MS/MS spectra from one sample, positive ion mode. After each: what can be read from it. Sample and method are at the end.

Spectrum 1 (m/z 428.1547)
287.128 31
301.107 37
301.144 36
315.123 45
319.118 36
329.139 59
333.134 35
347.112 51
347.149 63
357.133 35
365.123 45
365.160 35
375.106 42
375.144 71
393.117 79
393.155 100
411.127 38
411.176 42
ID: C19H26NO10+; most likely C19H22O10 as [M+NH4]+. No structure assigned. Retention 261 s.

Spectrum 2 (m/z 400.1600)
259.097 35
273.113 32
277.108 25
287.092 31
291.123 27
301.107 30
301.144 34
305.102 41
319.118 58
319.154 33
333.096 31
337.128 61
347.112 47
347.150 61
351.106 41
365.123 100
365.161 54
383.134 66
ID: C18H26NO9+; most likely C18H22O9 as [M+NH4]+. No structure assigned. (p = 0.99). Retention 265 s.
Peak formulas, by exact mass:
- 383.134: C18H23O9+ loss of NH3
- 337.128: C17H21O7+ loss of CH5NO2
- 319.118: C17H19O6+ loss of CH7NO3
- 305.102: C16H17O6+ loss of C2H9NO3
- 301.107: C17H17O5+ loss of CH9NO4
- 291.123: C16H19O5+
- 287.092: C16H15O5+
- 277.108: C15H17O5+
- 273.113: C16H17O4+
- 259.097: C15H15O4+

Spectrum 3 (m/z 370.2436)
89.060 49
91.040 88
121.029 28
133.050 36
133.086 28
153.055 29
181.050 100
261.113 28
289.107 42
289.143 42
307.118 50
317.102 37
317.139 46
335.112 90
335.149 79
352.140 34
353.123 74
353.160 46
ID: Tentative composition C16H36NO8+. Another ion of the same compound would help confirm this. Much of the strong signal is not assigned to this ion. Retention 261 s.

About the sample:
Source given for the study: environmental samples
MS platform: Q Exactive
Run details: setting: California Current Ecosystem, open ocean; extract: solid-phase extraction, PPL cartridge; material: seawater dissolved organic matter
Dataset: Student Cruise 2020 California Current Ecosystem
